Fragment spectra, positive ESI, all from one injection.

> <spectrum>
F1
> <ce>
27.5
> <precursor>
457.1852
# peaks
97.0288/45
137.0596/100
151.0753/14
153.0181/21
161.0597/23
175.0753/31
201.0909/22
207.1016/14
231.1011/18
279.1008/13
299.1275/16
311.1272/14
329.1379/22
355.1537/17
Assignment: Tentative composition C25H29O8+. (p = 0.58).
Peaks: m/z 355.1537 C21H23O5+ | m/z 329.1379 C19H21O5+ | m/z 311.1272 C19H19O4+ | m/z 299.1275 C18H19O4+ | m/z 231.1011 C14H15O3+ | m/z 207.1016 C12H15O3+ | m/z 201.0909 C13H13O2+ | m/z 175.0753 C11H11O2+ | m/z 161.0597 C10H9O2+ | m/z 153.0181 C7H5O4+ | m/z 151.0753 C9H11O2+ | m/z 137.0596 C8H9O2+ | m/z 97.0288 C5H5O2+

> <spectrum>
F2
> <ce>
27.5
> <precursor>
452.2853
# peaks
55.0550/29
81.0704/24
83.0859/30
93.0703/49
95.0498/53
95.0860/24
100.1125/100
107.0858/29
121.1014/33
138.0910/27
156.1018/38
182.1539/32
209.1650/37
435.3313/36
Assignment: Tentative composition C21H42NO9+. (p = 0.59).
Peaks: m/z 182.1539 C11H20NO+ | m/z 156.1018 C8H14NO2+ | m/z 121.1014 C9H13+ | m/z 107.0858 C8H11+ | m/z 95.0860 C7H11+ | m/z 95.0498 C6H7O+ | m/z 93.0703 C7H9+ | m/z 83.0859 C6H11+ | m/z 81.0704 C6H9+ | m/z 55.0550 C4H7+

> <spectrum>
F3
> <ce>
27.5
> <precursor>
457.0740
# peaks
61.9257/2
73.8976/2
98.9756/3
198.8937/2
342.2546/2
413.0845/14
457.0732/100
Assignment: Tentative composition C20H18NaO11+. (p = 0.66).
Peaks: m/z 457.0732 precursor | m/z 413.0845 C19H18NaO9+ loss of CO2

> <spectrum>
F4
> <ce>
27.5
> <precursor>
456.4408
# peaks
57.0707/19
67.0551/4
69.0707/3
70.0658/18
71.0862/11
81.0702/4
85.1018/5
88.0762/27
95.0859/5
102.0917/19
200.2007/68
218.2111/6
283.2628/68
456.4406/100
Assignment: Tentative composition C28H58NO3+. (p = 0.89).
Peaks: m/z 456.4406 precursor | m/z 283.2628 C18H35O2+ | m/z 218.2111 C12H28NO2+ | m/z 200.2007 C12H26NO+ | m/z 95.0859 C7H11+ | m/z 85.1018 C6H13+ | m/z 81.0702 C6H9+ | m/z 71.0862 C5H11+ | m/z 69.0707 C5H9+ | m/z 67.0551 C5H7+ | m/z 57.0707 C4H9+

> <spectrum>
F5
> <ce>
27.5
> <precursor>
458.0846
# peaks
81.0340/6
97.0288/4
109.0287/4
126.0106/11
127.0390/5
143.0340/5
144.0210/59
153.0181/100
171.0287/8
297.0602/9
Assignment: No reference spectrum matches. Candidate ion formulas, none certain: C18H21NO11P+, score 0.25; C23H17NNaO8+, score 0.15. Fragments with one fitting formula: 81.0340 C5H5O+.

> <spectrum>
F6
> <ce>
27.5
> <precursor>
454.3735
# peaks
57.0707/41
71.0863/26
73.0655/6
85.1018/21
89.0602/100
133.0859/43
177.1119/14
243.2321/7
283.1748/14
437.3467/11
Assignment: Tentatively CCCCCCCCCCCOCCOCCOCCOCCOCCOCCO or a related isomer (C23H48O7, [M+NH4]+). (p = 0.67).
Possible structures for C23H48O7 [M+NH4]+ (probability): CCCCCCCCCCCOCCOCCOCCOCCOCCOCCO, p=0.67 | not listed, p=0.33
Peaks: m/z 437.3467 C23H49O7+ loss of NH3 | m/z 283.1748 C12H27O7+ | m/z 243.2321 C15H31O2+ | m/z 177.1119 C8H17O4+ | m/z 133.0859 C6H13O3+ | m/z 89.0602 C4H9O2+ | m/z 85.1018 C6H13+ | m/z 73.0655 C4H9O+ | m/z 71.0863 C5H11+ | m/z 57.0707 C4H9+

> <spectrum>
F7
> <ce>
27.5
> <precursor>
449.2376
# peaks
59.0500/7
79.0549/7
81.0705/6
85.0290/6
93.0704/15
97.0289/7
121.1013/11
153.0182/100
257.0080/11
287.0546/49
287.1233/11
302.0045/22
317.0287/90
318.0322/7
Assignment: Tentative composition C21H37O10+. Much of the strong signal is not assigned to this ion.

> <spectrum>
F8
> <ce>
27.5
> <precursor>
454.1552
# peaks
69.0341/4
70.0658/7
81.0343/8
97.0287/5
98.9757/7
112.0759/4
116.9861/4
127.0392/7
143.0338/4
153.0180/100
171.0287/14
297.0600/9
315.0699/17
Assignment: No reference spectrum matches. No confident formula. Fragments with one fitting formula: 127.0392 C6H7O3+, 81.0343 C5H5O+, 70.0658 C4H8N+.

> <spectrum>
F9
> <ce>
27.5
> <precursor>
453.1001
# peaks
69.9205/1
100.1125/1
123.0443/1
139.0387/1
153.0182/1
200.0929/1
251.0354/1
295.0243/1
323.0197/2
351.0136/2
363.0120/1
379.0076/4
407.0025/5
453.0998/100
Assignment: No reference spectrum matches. No confident formula. Fragments with one fitting formula: 123.0443 C7H7O2+, 100.1125 C6H14N+.

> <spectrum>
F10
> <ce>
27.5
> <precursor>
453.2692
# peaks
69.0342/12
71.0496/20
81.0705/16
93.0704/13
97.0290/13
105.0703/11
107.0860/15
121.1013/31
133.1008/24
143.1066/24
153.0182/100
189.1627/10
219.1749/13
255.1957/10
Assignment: C21H41O10+; most likely C21H40O10 as [M+H]+. No structure assigned. (p = 0.90).
Peaks: m/z 255.1957 C15H27O3+ | m/z 219.1749 C15H23O+ | m/z 153.0182 C7H5O4+ | m/z 143.1066 C8H15O2+ | m/z 133.1008 C10H13+ | m/z 121.1013 C9H13+ | m/z 107.0860 C8H11+ | m/z 105.0703 C8H9+ | m/z 97.0290 C5H5O2+ | m/z 93.0704 C7H9+ | m/z 81.0705 C6H9+ | m/z 71.0496 C4H7O+ | m/z 69.0342 C4H5O+

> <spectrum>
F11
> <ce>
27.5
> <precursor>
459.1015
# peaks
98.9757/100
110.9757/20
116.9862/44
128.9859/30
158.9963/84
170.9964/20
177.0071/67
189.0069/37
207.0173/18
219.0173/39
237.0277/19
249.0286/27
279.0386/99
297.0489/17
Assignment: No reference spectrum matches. No confident formula. Mass differences fit C6H10O5 to 297.0489, C6H12O6 to 279.0386.

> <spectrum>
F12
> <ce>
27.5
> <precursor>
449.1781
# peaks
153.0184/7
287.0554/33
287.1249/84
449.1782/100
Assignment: C21H30NaO9+; most likely C21H30O9 as [M+Na]+. No structure assigned. (p = 0.89).
Peaks: m/z 449.1782 precursor | m/z 287.1249 C15H20NaO4+ | m/z 153.0184 C7H5O4+

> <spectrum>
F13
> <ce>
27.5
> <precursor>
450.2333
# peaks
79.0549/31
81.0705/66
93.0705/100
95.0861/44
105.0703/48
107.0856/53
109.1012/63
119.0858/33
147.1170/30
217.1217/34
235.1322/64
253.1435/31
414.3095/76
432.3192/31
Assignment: Tentative composition C20H36NO10+. (p = 0.60).
Peaks: m/z 253.1435 C14H21O4+ | m/z 235.1322 C14H19O3+ | m/z 217.1217 C14H17O2+ | m/z 147.1170 C11H15+ | m/z 119.0858 C9H11+ | m/z 109.1012 C8H13+ | m/z 107.0856 C8H11+ | m/z 105.0703 C8H9+ | m/z 95.0861 C7H11+ | m/z 93.0705 C7H9+ | m/z 81.0705 C6H9+ | m/z 79.0549 C6H7+

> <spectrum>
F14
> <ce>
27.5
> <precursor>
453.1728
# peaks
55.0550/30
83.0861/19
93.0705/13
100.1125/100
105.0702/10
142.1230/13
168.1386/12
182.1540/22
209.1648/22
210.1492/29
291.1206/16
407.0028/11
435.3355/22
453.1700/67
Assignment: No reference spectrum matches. No confident formula. Mass differences fit C6H10O5 to 291.1206. Fragments with one fitting formula: 168.1386 C10H18NO+, 142.1230 C8H16NO+, 105.0702 C8H9+, 100.1125 C6H14N+, 93.0705 C7H9+, 83.0861 C6H11+.

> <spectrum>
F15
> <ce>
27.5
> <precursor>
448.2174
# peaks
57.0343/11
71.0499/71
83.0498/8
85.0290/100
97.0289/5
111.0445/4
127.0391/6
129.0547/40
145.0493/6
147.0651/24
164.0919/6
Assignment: Tentatively CC1OC(OC2C(O)C(CO)OC(OCCc3ccccc3)C2O)C(O)C(O)C1O or a related isomer (C20H30O10, [M+NH4]+). (p = 0.52).
Possible structures for C20H30O10 [M+NH4]+ (probability): 2-Phenylethyl D-rutinoside, CC1OC(OCC2OC(OCCc3ccccc3)C(O)C(O)C2O)C(O)C(O)C1O, p=0.30 | CC1OC(OC2C(O)C(CO)OC(OCCc3ccccc3)C2O)C(O)C(O)C1O, p=0.05 | CC1OC(OC2C(OCCc3ccccc3)OC(CO)C(O)C2O)C(O)C(O)C1O, p=0.04 | not listed, p=0.61
Peaks: m/z 164.0919 C6H14NO4+ | m/z 147.0651 C6H11O4+ | m/z 145.0493 C6H9O4+ | m/z 129.0547 C6H9O3+ | m/z 127.0391 C6H7O3+ | m/z 111.0445 C6H7O2+ | m/z 97.0289 C5H5O2+ | m/z 85.0290 C4H5O2+ | m/z 83.0498 C5H7O+ | m/z 71.0499 C4H7O+ | m/z 57.0343 C3H5O+

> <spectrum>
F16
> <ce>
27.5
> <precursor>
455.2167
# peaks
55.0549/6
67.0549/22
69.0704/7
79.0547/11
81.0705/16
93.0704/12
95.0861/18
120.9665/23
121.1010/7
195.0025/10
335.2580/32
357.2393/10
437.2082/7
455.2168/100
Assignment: The ion is C21H37NaO7P+. Likely class: Glycerophospholipids. (p = 0.99).
Peaks: m/z 455.2168 precursor | m/z 437.2082 C21H35NaO6P+ loss of H2O | m/z 357.2393 C21H34NaO3+ loss of H3PO4 | m/z 195.0025 C3H9NaO6P+ | m/z 121.1010 C9H13+ | m/z 95.0861 C7H11+ | m/z 93.0704 C7H9+ | m/z 81.0705 C6H9+ | m/z 79.0547 C6H7+ | m/z 69.0704 C5H9+ | m/z 67.0549 C5H7+ | m/z 55.0549 C4H7+

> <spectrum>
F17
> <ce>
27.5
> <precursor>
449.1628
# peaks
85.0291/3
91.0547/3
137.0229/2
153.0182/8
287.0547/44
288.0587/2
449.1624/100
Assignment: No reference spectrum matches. No confident formula. Fragments with one fitting formula: 91.0547 C7H7+, 85.0291 C4H5O2+.

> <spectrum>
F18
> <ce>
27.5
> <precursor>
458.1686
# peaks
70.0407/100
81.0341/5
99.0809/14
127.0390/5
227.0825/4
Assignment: C20H29ClN3O7+; most likely C20H28ClN3O7 as [M+H]+. No structure assigned. (p = 0.75).
Possible structures for C20H28ClN3O7 [M+H]+ (probability): CC(C)(C)C(OC1OC(CO)C(O)C(O)C1O)C(Oc1ccc(Cl)cc1)n1cncn1, p=0.39 | not listed, p=0.61
Peaks: m/z 227.0825 C13H11N2O2+ | m/z 127.0390 C6H7O3+ | m/z 99.0809 C6H11O+ | m/z 81.0341 C5H5O+

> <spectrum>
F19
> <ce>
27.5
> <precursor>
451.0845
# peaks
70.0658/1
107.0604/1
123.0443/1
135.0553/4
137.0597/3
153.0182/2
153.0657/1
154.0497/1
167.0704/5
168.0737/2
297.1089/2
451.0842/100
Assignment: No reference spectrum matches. Candidate ion formulas, none certain: C16H23N2O9S2+, score 0.10. Fragments with one fitting formula: 123.0443 C7H7O2+, 107.0604 C6H7N2+, 70.0658 C4H8N+.

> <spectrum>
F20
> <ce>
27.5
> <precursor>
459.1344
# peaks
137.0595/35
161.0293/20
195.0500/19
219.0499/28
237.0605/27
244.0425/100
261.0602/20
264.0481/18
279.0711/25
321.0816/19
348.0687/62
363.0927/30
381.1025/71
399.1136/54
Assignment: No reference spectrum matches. No confident formula. Mass differences fit C2H4O2 to 399.1136, C6H12O6 to 279.0711.

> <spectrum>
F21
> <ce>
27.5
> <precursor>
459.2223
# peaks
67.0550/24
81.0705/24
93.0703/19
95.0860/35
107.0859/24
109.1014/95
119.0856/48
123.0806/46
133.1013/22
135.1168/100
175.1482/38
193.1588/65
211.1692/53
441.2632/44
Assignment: Tentatively CC1=CC(=O)CC(C)(C)C1CCC(C)OC1OC(COC(=O)CC(=O)O)C(O)C(O)C1O or a related isomer (C22H34O10, [M+H]+). Likely class: Fatty Acyls. (p = 0.66).
Possible structures for C22H34O10 [M+H]+ (probability): CC1=CC(=O)CC(C)(C)C1CCC(C)OC1OC(COC(=O)CC(=O)O)C(O)C(O)C1O, p=0.66 | not listed, p=0.34
Peaks: m/z 211.1692 C13H23O2+ | m/z 193.1588 C13H21O+ | m/z 175.1482 C13H19+ | m/z 135.1168 C10H15+ | m/z 133.1013 C10H13+ | m/z 123.0806 C8H11O+ | m/z 119.0856 C9H11+ | m/z 109.1014 C8H13+ | m/z 107.0859 C8H11+ | m/z 95.0860 C7H11+ | m/z 93.0703 C7H9+ | m/z 81.0705 C6H9+ | m/z 67.0550 C5H7+

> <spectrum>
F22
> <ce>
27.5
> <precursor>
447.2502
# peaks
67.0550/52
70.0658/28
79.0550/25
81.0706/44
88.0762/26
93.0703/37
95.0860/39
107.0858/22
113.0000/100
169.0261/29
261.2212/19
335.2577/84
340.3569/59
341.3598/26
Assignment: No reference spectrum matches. No confident formula. Fragments with one fitting formula: 107.0858 C8H11+, 95.0860 C7H11+, 93.0703 C7H9+, 88.0762 C4H10NO+, 81.0706 C6H9+, 79.0550 C6H7+, 70.0658 C4H8N+, 67.0550 C5H7+.

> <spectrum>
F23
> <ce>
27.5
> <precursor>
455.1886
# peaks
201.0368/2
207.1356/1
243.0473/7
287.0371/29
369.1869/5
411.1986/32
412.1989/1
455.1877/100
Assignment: C20H32NaO10+; most likely C20H32O10 as [M+Na]+. No structure assigned. (p = 0.82).
Peaks: m/z 455.1877 precursor | m/z 411.1986 C19H32NaO8+ loss of CO2 | m/z 287.0371 C9H12NaO9+ | m/z 243.0473 C8H12NaO7+ | m/z 207.1356 C11H20NaO2+ | m/z 201.0368 C6H10NaO6+

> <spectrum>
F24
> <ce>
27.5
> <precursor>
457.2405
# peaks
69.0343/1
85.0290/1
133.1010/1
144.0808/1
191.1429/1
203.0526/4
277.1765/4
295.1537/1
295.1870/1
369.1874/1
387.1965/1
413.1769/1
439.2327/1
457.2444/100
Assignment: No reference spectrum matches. No confident formula. Mass differences fit C6H10O5 to 295.1870, C6H12O6 to 277.1765. Fragments with one fitting formula: 144.0808 C10H10N+, 133.1010 C10H13+, 85.0290 C4H5O2+.

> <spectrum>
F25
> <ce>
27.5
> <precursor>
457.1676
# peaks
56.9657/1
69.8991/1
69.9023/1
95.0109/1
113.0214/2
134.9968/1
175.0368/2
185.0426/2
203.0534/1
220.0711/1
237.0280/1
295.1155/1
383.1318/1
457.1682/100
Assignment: Tentative composition C19H30NaO11+. (p = 0.64).
Possible structures for C19H30O11 [M+Na]+ (probability): 7-O-Ethylmorroniside, CCOC1CC2C(C(=O)OC)=COC(OC3OC(CO)C(O)C(O)C3O)C2C(C)O1, p=0.35 | not listed, p=0.65
Peaks: m/z 457.1682 precursor | m/z 383.1318 C16H24NaO9+ loss of C3H6O2 | m/z 295.1155 C13H20NaO6+ | m/z 220.0711 C10H13NaO4+• | m/z 203.0534 C6H12NaO6+ | m/z 185.0426 C6H10NaO5+ | m/z 175.0368 C8H8NaO3+ | m/z 113.0214 C3H6NaO3+ | m/z 95.0109 C3H4NaO2+

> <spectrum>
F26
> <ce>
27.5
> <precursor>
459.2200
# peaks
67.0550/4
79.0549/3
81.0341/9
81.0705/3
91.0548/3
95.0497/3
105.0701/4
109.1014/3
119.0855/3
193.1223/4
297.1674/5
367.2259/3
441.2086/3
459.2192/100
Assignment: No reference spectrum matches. Candidate ion formulas, none certain: C26H35O5S+, score 0.53; C20H36NaO10+, score 0.37. Assuming C26H35O5S+: fragment formulas: 441.2086 C26H33O4S+, 367.2259 C24H31O3+, 297.1674 C20H25S+, 193.1223 C12H17O2+, 119.0855 C9H11+, 109.1014 C8H13+, 105.0701 C8H9+, 95.0497 C6H7O+, 91.0548 C7H7+, 81.0705 C6H9+, 81.0341 C5H5O+, 79.0549 C6H7+, 67.0550 C5H7+. Mass differences fit C6H10O5 to 297.1674.

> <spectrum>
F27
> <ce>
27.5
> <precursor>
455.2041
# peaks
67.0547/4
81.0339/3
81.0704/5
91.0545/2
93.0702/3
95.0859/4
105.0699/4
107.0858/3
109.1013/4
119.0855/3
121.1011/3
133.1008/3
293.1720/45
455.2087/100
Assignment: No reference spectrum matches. Candidate ion formulas, none certain: C24H32NaO7+, score 0.13. Fragments with one fitting formula: 133.1008 C10H13+, 121.1011 C9H13+, 119.0855 C9H11+, 109.1013 C8H13+, 107.0858 C8H11+, 105.0699 C8H9+, 95.0859 C7H11+, 93.0702 C7H9+, 91.0545 C7H7+, 81.0704 C6H9+, 81.0339 C5H5O+, 67.0547 C5H7+.

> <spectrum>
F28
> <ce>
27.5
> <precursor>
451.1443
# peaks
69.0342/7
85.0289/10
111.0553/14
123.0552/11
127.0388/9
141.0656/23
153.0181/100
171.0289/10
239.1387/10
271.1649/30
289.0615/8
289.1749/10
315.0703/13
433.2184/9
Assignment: C18H27O13+; most likely C18H26O13 as [M+H]+. No structure assigned. (p = 0.79).
Possible structures for C18H26O13 [M+H]+ (probability): CC(O)(CO)C(CO)OC1OC(COC(=O)c2cc(O)c(O)c(O)c2)C(O)C(O)C1O, p=0.12 | CC(O)(CO)C(O)COC1OC(COC(=O)c2cc(O)c(O)c(O)c2)C(O)C(O)C1O, p=0.11 | not listed, p=0.77
Peaks: m/z 315.0703 C13H15O9+ | m/z 171.0289 C7H7O5+ | m/z 153.0181 C7H5O4+ | m/z 127.0388 C6H7O3+ | m/z 85.0289 C4H5O2+ | m/z 69.0342 C4H5O+

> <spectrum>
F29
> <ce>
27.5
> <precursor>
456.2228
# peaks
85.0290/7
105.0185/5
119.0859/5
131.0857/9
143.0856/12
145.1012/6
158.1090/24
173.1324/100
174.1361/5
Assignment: Tentative composition C22H34NO9+. (p = 0.51).
Peaks: m/z 173.1324 C13H17+ | m/z 158.1090 C12H14+• | m/z 145.1012 C11H13+ | m/z 143.0856 C11H11+ | m/z 131.0857 C10H11+ | m/z 119.0859 C9H11+ | m/z 105.0185 C3H5O4+ | m/z 85.0290 C4H5O2+

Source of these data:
Study organism: Stachyurus yunnanensis
Mass spectrometer: Q Exactive
Title: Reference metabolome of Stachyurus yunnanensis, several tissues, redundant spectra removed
